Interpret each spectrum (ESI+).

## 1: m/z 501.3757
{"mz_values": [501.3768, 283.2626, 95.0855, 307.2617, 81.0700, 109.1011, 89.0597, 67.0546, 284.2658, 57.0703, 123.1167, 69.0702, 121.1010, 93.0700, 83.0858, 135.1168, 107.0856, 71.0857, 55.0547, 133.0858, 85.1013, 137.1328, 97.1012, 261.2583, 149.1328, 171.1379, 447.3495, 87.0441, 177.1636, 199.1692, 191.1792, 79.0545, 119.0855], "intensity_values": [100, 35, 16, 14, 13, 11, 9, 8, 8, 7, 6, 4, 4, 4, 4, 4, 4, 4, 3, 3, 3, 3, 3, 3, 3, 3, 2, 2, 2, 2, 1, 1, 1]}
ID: Tentatively 3,6,9,12,15,18-Hexaoxadotriacontan-1-ol, CCCCCCCCCCCCCCOCCOCCOCCOCCOCCOCCO or a related isomer (C26H54O7, [M+Na]+). Class: Organooxygen compounds. This ion alone may not settle the call. RT 7.7 min.
Fragment ions: 55.0547 C4H7+; 57.0703 C4H9+; 67.0546 C5H7+; 69.0702 C5H9+; 71.0857 C5H11+; 81.0700 C6H9+; 83.0858 C6H11+; 85.1013 C6H13+; 87.0441 C4H7O2+; 93.0700 C7H9+; 95.0855 C7H11+; 97.1012 C7H13+; 107.0856 C8H11+; 109.1011 C8H13+; 121.1010 C9H13+; 123.1167 C9H15+; 135.1168 C10H15+; 137.1328 C10H17+; 149.1328 C11H17+; 171.1379 C10H19O2+; 177.1636 C13H21+; 199.1692 C12H23O2+; 261.2583 C19H33+; 283.2626 C18H35O2+; 307.2617 C18H36NaO2+; 501.3768 C26H54NaO7+ (precursor)

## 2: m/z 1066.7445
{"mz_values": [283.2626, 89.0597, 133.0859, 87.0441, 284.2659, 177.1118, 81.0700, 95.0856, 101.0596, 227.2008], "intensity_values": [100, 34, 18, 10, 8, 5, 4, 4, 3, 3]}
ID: Likely formula C52H104O20 ([M+NH4]+, ion C52H108NO20+). RT 7.7 min.
Chance of each structure for C52H104O20 [M+NH4]+: 0.20 CCCCCCCCCCCCCCCC(=O)OCCOCCOCCOCCOCCOCCOCCOCCOCCOCCOCCOCCOCCOCCOCCOCCOCCOCCO (in silico); 0.80 other
Fragment ions: 87.0441 C4H7O2+; 89.0597 C4H9O2+; 177.1118 C8H17O4+; 283.2626 C18H35O2+

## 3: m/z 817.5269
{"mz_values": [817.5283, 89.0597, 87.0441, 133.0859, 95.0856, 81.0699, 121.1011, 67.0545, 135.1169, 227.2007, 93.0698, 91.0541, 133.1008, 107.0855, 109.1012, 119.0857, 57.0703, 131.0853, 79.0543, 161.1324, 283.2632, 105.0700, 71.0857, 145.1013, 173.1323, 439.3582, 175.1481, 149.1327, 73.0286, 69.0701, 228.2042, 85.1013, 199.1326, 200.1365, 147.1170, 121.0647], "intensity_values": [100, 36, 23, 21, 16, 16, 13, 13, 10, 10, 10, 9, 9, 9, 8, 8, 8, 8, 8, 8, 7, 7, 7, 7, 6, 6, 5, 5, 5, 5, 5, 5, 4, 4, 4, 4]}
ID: Likely formula C41H78O14 ([M+Na]+, ion C41H78NaO14+). This ion alone may not settle the call. RT 7.7 min.
Fragment ions: 57.0703 C4H9+; 67.0545 C5H7+; 69.0701 C5H9+; 71.0857 C5H11+; 73.0286 C3H5O2+; 79.0543 C6H7+; 81.0699 C6H9+; 85.1013 C6H13+; 87.0441 C4H7O2+; 89.0597 C4H9O2+; 91.0541 C7H7+; 93.0698 C7H9+; 95.0856 C7H11+; 105.0700 C8H9+; 107.0855 C8H11+; 109.1012 C8H13+; 119.0857 C9H11+; 121.0647 C8H9O+; 121.1011 C9H13+; 131.0853 C10H11+; 135.1169 C10H15+; 145.1013 C11H13+; 147.1170 C11H15+; 149.1327 C11H17+; 161.1324 C12H17+; 173.1323 C13H17+; 175.1481 C13H19+; 199.1326 C11H19O3+; 227.2007 C14H27O2+; 283.2632 C18H35O2+; 439.3582 C30H47O2+; 817.5283 C41H78NaO14+ (precursor)

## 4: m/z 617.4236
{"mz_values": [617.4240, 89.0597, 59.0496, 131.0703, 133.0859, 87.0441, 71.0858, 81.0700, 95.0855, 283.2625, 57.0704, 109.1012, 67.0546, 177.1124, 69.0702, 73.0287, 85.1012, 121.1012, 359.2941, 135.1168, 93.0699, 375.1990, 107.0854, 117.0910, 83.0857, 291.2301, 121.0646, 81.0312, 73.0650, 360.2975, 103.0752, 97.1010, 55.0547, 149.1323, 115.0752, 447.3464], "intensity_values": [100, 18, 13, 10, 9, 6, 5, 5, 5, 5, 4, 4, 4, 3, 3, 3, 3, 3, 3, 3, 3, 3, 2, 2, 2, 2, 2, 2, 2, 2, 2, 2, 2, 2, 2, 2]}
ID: Likely formula C31H62O10 ([M+Na]+, ion C31H62NaO10+). This ion alone may not settle the call. RT 7.6 min.
Fragment ions: 55.0547 C4H7+; 57.0704 C4H9+; 59.0496 C3H7O+; 67.0546 C5H7+; 69.0702 C5H9+; 71.0858 C5H11+; 73.0287 C3H5O2+; 73.0650 C4H9O+; 81.0312 C3H6NaO+; 81.0700 C6H9+; 83.0857 C6H11+; 85.1012 C6H13+; 87.0441 C4H7O2+; 89.0597 C4H9O2+; 93.0699 C7H9+; 95.0855 C7H11+; 97.1010 C7H13+; 103.0752 C5H11O2+; 107.0854 C8H11+; 109.1012 C8H13+; 115.0752 C6H11O2+; 117.0910 C6H13O2+; 121.0646 C8H9O+; 121.1012 C9H13+; 131.0703 C6H11O3+; 135.1168 C10H15+; 149.1323 C11H17+; 177.1124 C8H17O4+; 283.2625 C18H35O2+; 375.1990 C16H32NaO8+; 447.3464 C28H47O4+; 617.4240 C31H62NaO10+ (precursor)

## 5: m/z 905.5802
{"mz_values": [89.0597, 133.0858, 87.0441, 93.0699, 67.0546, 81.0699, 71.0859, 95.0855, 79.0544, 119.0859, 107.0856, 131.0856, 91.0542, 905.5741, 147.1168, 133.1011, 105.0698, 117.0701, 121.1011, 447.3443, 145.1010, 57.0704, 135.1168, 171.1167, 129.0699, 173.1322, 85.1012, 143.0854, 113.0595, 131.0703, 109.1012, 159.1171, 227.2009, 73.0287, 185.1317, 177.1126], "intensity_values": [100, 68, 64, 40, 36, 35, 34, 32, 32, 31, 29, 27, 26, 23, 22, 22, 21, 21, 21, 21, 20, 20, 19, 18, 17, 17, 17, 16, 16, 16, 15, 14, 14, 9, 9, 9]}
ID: Ion formula probably C45H86NaO16+. This ion alone may not settle the call. RT 7.7 min.
Fragment ions: 57.0704 C4H9+; 67.0546 C5H7+; 71.0859 C5H11+; 73.0287 C3H5O2+; 79.0544 C6H7+; 81.0699 C6H9+; 85.1012 C6H13+; 87.0441 C4H7O2+; 89.0597 C4H9O2+; 91.0542 C7H7+; 93.0699 C7H9+; 95.0855 C7H11+; 105.0698 C8H9+; 107.0856 C8H11+; 109.1012 C8H13+; 113.0595 C6H9O2+; 117.0701 C9H9+; 119.0859 C9H11+; 121.1011 C9H13+; 129.0699 C10H9+; 131.0703 C6H11O3+; 131.0856 C10H11+; 135.1168 C10H15+; 143.0854 C11H11+; 145.1010 C11H13+; 147.1168 C11H15+; 159.1171 C12H15+; 171.1167 C13H15+; 173.1322 C13H17+; 177.1126 C8H17O4+; 185.1317 C14H17+; 227.2009 C14H27O2+; 905.5741 C45H86NaO16+ (precursor)

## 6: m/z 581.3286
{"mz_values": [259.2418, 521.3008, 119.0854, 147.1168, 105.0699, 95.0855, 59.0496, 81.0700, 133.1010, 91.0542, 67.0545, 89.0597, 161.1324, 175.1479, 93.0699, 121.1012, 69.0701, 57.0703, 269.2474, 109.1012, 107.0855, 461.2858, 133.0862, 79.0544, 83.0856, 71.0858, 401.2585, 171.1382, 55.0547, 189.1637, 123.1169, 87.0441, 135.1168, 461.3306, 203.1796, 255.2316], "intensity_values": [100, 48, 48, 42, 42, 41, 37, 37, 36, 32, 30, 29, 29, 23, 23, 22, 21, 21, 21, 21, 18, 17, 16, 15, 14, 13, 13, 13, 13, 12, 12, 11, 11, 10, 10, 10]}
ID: Low-mass fragments fit 171.1382 C10H19O2+, 161.1324 C12H17+, 147.1168 C11H15+, 135.1168 C10H15+, 123.1169 C9H15+, 121.1012 C9H13+, 119.0854 C9H11+, 109.1012 C8H13+, 107.0855 C8H11+, 105.0699 C8H9+, 95.0855 C7H11+, 93.0699 C7H9+, 91.0542 C7H7+, 89.0597 C4H9O2+, 87.0441 C4H7O2+, 83.0856 C6H11+, 81.0700 C6H9+, 79.0544 C6H7+, 71.0858 C5H11+, 69.0701 C5H9+, 67.0545 C5H7+, 59.0496 C3H7O+, 57.0703 C4H9+, 55.0547 C4H7+. Commonly read as 91.0542 (benzyl or tropylium), 89.0597 (polyethylene glycol unit), though other structures fit. RT 7.6 min.

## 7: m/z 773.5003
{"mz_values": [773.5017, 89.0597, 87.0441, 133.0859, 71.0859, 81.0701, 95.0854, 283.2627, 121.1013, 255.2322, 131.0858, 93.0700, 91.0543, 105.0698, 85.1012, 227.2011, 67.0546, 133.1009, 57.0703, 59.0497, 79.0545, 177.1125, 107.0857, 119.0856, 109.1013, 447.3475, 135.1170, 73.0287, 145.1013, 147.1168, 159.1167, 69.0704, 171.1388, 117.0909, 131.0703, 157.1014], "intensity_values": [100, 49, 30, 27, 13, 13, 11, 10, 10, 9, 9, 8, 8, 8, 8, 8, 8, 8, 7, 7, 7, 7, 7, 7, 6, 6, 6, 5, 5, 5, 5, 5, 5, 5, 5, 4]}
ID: Ion formula probably C39H74NaO13+. This ion alone may not settle the call. RT 7.7 min.
Fragment ions: 57.0703 C4H9+; 59.0497 C3H7O+; 67.0546 C5H7+; 69.0704 C5H9+; 71.0859 C5H11+; 73.0287 C3H5O2+; 79.0545 C6H7+; 81.0701 C6H9+; 85.1012 C6H13+; 87.0441 C4H7O2+; 89.0597 C4H9O2+; 91.0543 C7H7+; 93.0700 C7H9+; 95.0854 C7H11+; 105.0698 C8H9+; 107.0857 C8H11+; 109.1013 C8H13+; 117.0909 C6H13O2+; 119.0856 C9H11+; 121.1013 C9H13+; 131.0703 C6H11O3+; 131.0858 C10H11+; 135.1170 C10H15+; 145.1013 C11H13+; 147.1168 C11H15+; 157.1014 C12H13+; 159.1167 C12H15+; 171.1388 C10H19O2+; 177.1125 C8H17O4+; 227.2011 C14H27O2+; 255.2322 C16H31O2+; 283.2627 C18H35O2+; 773.5017 C39H74NaO13+ (precursor)

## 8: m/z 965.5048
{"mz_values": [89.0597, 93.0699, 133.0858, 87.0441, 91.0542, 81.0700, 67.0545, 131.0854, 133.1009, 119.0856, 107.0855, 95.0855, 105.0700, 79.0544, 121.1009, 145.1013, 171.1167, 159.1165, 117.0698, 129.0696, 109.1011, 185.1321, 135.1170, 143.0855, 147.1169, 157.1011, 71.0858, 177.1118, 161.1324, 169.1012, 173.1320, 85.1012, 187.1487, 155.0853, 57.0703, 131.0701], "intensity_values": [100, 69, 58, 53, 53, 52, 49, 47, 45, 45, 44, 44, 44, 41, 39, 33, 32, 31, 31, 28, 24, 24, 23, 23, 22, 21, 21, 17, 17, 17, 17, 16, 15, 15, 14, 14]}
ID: Low-mass fragments fit 173.1320 C13H17+, 171.1167 C13H15+, 169.1012 C13H13+, 161.1324 C12H17+, 159.1165 C12H15+, 157.1011 C12H13+, 155.0853 C12H11+, 147.1169 C11H15+, 145.1013 C11H13+, 143.0855 C11H11+, 135.1170 C10H15+, 131.0854 C10H11+, 129.0696 C10H9+, 121.1009 C9H13+, 119.0856 C9H11+, 117.0698 C9H9+, 109.1011 C8H13+, 107.0855 C8H11+, 105.0700 C8H9+, 95.0855 C7H11+, 93.0699 C7H9+, 91.0542 C7H7+, 89.0597 C4H9O2+, 87.0441 C4H7O2+, 85.1012 C6H13+, 81.0700 C6H9+, 79.0544 C6H7+, 71.0858 C5H11+, 67.0545 C5H7+, 57.0703 C4H9+. Commonly read as 91.0542 (benzyl or tropylium), 89.0597 (polyethylene glycol unit), though other structures fit. RT 7.6 min.

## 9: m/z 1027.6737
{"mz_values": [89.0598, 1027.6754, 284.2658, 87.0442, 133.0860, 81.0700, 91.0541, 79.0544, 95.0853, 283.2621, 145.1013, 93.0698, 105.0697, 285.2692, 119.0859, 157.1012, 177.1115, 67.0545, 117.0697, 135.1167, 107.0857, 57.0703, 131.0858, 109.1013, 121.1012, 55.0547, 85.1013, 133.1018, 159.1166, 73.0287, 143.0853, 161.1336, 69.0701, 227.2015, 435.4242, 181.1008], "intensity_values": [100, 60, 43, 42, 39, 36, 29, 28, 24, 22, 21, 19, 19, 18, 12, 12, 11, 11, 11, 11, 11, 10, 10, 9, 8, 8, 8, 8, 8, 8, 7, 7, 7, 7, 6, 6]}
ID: Likely formula C50H100O19 ([M+Na]+, ion C50H100NaO19+). This ion alone may not settle the call. RT 7.7 min.
Fragment ions: 55.0547 C4H7+; 57.0703 C4H9+; 67.0545 C5H7+; 69.0701 C5H9+; 73.0287 C3H5O2+; 79.0544 C6H7+; 81.0700 C6H9+; 85.1013 C6H13+; 87.0442 C4H7O2+; 89.0598 C4H9O2+; 91.0541 C7H7+; 93.0698 C7H9+; 95.0853 C7H11+; 105.0697 C8H9+; 107.0857 C8H11+; 109.1013 C8H13+; 117.0697 C9H9+; 119.0859 C9H11+; 121.1012 C9H13+; 131.0858 C10H11+; 135.1167 C10H15+; 143.0853 C11H11+; 145.1013 C11H13+; 157.1012 C12H13+; 159.1166 C12H15+; 177.1115 C8H17O4+; 181.1008 C14H13+; 227.2015 C14H27O2+; 283.2621 C18H35O2+; 1027.6754 C50H100NaO19+ (precursor)

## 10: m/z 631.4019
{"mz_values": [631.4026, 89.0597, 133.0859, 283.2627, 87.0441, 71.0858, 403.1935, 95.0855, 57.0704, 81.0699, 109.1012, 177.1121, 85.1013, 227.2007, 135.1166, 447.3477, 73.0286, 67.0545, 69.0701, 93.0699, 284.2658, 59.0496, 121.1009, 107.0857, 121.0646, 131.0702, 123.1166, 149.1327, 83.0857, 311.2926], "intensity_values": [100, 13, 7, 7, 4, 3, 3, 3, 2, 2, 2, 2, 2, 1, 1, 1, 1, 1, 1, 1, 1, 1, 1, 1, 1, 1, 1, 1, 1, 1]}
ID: Tentative formulas, best first: C33H59O11+ (91% of fragment height). Low-mass fragments fit 149.1327 C11H17+, 135.1166 C10H15+, 123.1166 C9H15+, 121.1009 C9H13+, 109.1012 C8H13+, 107.0857 C8H11+, 95.0855 C7H11+, 93.0699 C7H9+, 89.0597 C4H9O2+, 87.0441 C4H7O2+, 85.1013 C6H13+, 83.0857 C6H11+, 81.0699 C6H9+, 73.0286 C3H5O2+, 71.0858 C5H11+, 69.0701 C5H9+, 67.0545 C5H7+, 59.0496 C3H7O+, 57.0704 C4H9+. Commonly read as 89.0597 (polyethylene glycol unit), though other structures fit. RT 7.7 min.

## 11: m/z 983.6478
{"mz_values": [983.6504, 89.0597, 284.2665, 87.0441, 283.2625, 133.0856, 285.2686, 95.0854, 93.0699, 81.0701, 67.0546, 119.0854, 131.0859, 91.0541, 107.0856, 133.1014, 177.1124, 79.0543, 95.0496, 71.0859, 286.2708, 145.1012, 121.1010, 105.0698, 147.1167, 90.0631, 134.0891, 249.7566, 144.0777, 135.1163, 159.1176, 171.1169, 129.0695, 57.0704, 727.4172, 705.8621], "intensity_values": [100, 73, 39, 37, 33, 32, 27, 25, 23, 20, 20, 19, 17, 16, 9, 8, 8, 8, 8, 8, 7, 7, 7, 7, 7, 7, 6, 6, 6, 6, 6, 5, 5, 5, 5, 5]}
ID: Ion formula probably C48H96NaO18+. This ion alone may not settle the call. RT 7.8 min.
Fragment ions: 57.0704 C4H9+; 67.0546 C5H7+; 71.0859 C5H11+; 79.0543 C6H7+; 81.0701 C6H9+; 87.0441 C4H7O2+; 89.0597 C4H9O2+; 91.0541 C7H7+; 93.0699 C7H9+; 95.0496 C6H7O+; 95.0854 C7H11+; 105.0698 C8H9+; 107.0856 C8H11+; 119.0854 C9H11+; 121.1010 C9H13+; 129.0695 C10H9+; 131.0859 C10H11+; 135.1163 C10H15+; 145.1012 C11H13+; 147.1167 C11H15+; 159.1176 C12H15+; 171.1169 C13H15+; 177.1124 C8H17O4+; 283.2625 C18H35O2+; 983.6504 C48H96NaO18+ (precursor)

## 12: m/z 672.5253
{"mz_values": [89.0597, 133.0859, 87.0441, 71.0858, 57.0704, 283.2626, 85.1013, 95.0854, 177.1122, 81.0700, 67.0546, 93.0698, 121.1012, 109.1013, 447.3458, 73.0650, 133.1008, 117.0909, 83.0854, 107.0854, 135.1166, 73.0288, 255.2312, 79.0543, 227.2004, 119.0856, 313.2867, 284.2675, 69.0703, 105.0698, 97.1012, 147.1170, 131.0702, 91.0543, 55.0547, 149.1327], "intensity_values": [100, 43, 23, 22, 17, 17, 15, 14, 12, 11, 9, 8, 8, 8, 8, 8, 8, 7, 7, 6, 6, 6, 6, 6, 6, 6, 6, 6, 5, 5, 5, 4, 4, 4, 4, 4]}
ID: Likely formula C34H70O11 ([M+NH4]+, ion C34H74NO11+). Class: Organooxygen compounds. RT 7.6 min.
Chance of each structure for C34H70O11 [M+NH4]+: 0.39 CCCCCCCCCCCCCCOCCOCCOCCOCCOCCOCCOCCOCCOCCOCCO; 0.20 CCCCCCCCOCCOCCOCCOCCOCCOCCOCCOCCOCCOCCOCCCCCC; 0.05 CCCCCCCOCCOCCOCCOCCOCCOCCOCCOCCOCCOCCOCCCCCCC; 0.36 other
Fragment ions: 57.0704 C4H9+; 67.0546 C5H7+; 69.0703 C5H9+; 71.0858 C5H11+; 73.0288 C3H5O2+; 73.0650 C4H9O+; 79.0543 C6H7+; 81.0700 C6H9+; 83.0854 C6H11+; 85.1013 C6H13+; 87.0441 C4H7O2+; 89.0597 C4H9O2+; 91.0543 C7H7+; 93.0698 C7H9+; 95.0854 C7H11+; 97.1012 C7H13+; 105.0698 C8H9+; 107.0854 C8H11+; 109.1013 C8H13+; 117.0909 C6H13O2+; 119.0856 C9H11+; 121.1012 C9H13+; 131.0702 C6H11O3+; 135.1166 C10H15+; 147.1170 C11H15+; 177.1122 C8H17O4+; 227.2004 C14H27O2+; 255.2312 C16H31O2+; 283.2626 C18H35O2+

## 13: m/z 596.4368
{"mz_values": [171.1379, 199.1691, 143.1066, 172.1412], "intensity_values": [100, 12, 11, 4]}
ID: [M+NH4]+ of C30H58O10; best candidate, uncertain: CCCCCCCC(=O)OCCOCCOCCOCCOCCOCCOCCOC(=O)CCCCCCC. RT 7.6 min.
Chance of each structure for C30H58O10 [M+NH4]+: 0.53 CCCCCCCC(=O)OCCOCCOCCOCCOCCOCCOCCOC(=O)CCCCCCC; 0.22 CCCCCCCCCC(=O)OCCOCCOCCOCCOCCOCCOCCOC(=O)CCCCC; 0.04 CCCCCCCC(=O)OCCOCCOCCOCCOCCOCCOCCOC(=O)C(CC)CCCC; 0.21 other
Fragment ions: 143.1066 C8H15O2+; 171.1379 C10H19O2+; 199.1691 C12H23O2+

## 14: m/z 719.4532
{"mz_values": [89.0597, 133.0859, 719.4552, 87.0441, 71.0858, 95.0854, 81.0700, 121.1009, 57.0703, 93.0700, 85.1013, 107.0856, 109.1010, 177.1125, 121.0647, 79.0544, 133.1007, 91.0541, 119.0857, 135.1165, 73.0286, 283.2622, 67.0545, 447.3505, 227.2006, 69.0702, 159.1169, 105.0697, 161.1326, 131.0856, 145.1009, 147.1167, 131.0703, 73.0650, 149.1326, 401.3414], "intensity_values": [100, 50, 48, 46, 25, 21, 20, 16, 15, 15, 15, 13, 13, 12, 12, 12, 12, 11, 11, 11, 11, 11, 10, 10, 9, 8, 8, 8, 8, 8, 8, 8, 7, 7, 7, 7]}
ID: Low-mass fragments fit 161.1326 C12H17+, 159.1169 C12H15+, 149.1326 C11H17+, 147.1167 C11H15+, 145.1009 C11H13+, 135.1165 C10H15+, 131.0856 C10H11+, 131.0703 C6H11O3+, 121.1009 C9H13+, 119.0857 C9H11+, 109.1010 C8H13+, 107.0856 C8H11+, 105.0697 C8H9+, 95.0854 C7H11+, 93.0700 C7H9+, 91.0541 C7H7+, 89.0597 C4H9O2+, 87.0441 C4H7O2+, 85.1013 C6H13+, 81.0700 C6H9+, 79.0544 C6H7+, 73.0650 C4H9O+, 73.0286 C3H5O2+, 71.0858 C5H11+, 69.0702 C5H9+, 67.0545 C5H7+, 57.0703 C4H9+. Commonly read as 89.0597 (polyethylene glycol unit), though other structures fit. RT 7.7 min.

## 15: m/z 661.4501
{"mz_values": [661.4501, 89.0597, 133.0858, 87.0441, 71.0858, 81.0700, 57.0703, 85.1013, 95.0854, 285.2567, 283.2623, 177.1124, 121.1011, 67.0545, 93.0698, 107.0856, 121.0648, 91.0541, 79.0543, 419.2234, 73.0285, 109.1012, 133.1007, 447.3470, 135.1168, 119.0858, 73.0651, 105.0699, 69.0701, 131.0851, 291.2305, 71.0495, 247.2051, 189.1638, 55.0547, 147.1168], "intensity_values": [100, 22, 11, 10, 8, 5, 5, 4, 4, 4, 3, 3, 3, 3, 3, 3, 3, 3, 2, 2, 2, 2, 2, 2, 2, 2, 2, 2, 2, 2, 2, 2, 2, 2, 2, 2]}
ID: Likely formula C33H66O11 ([M+Na]+, ion C33H66NaO11+). This ion alone may not settle the call. RT 7.6 min.
Fragment ions: 55.0547 C4H7+; 57.0703 C4H9+; 67.0545 C5H7+; 69.0701 C5H9+; 71.0495 C4H7O+; 71.0858 C5H11+; 73.0285 C3H5O2+; 73.0651 C4H9O+; 79.0543 C6H7+; 81.0700 C6H9+; 85.1013 C6H13+; 87.0441 C4H7O2+; 89.0597 C4H9O2+; 91.0541 C7H7+; 93.0698 C7H9+; 95.0854 C7H11+; 105.0699 C8H9+; 107.0856 C8H11+; 109.1012 C8H13+; 119.0858 C9H11+; 121.0648 C8H9O+; 121.1011 C9H13+; 131.0851 C10H11+; 135.1168 C10H15+; 147.1168 C11H15+; 177.1124 C8H17O4+; 189.1638 C14H21+; 247.2051 C17H27O+; 283.2623 C18H35O2+; 419.2234 C18H36NaO9+; 661.4501 C33H66NaO11+ (precursor)

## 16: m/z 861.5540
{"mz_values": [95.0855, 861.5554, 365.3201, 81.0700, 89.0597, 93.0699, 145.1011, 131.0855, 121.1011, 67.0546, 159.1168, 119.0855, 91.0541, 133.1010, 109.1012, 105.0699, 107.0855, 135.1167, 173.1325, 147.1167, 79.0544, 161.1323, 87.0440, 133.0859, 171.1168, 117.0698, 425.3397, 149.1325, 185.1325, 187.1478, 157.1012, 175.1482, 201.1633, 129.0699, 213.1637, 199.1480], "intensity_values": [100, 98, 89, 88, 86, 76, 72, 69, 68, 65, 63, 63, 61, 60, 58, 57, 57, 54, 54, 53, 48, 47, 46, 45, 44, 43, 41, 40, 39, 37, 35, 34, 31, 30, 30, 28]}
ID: Ion formula probably C43H82NaO15+. This ion alone may not settle the call. RT 7.7 min.
Fragment ions: 67.0546 C5H7+; 79.0544 C6H7+; 81.0700 C6H9+; 87.0440 C4H7O2+; 89.0597 C4H9O2+; 91.0541 C7H7+; 93.0699 C7H9+; 95.0855 C7H11+; 105.0699 C8H9+; 107.0855 C8H11+; 109.1012 C8H13+; 117.0698 C9H9+; 119.0855 C9H11+; 121.1011 C9H13+; 129.0699 C10H9+; 131.0855 C10H11+; 135.1167 C10H15+; 145.1011 C11H13+; 147.1167 C11H15+; 149.1325 C11H17+; 157.1012 C12H13+; 159.1168 C12H15+; 161.1323 C12H17+; 171.1168 C13H15+; 173.1325 C13H17+; 175.1482 C13H19+; 185.1325 C14H17+; 187.1478 C14H19+; 199.1480 C15H19+; 201.1633 C15H21+; 213.1637 C16H21+; 365.3201 C27H41+; 861.5554 C43H82NaO15+ (precursor)

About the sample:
Source: Homo sapiens
Acquired on: Q Exactive
Study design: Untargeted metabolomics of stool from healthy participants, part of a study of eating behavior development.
Extract: ethanol-water (9:1)
Method: C18 RP-UHPLC, Q Exactive, positive mode
Clinical group: healthy
Material: stool
Dataset: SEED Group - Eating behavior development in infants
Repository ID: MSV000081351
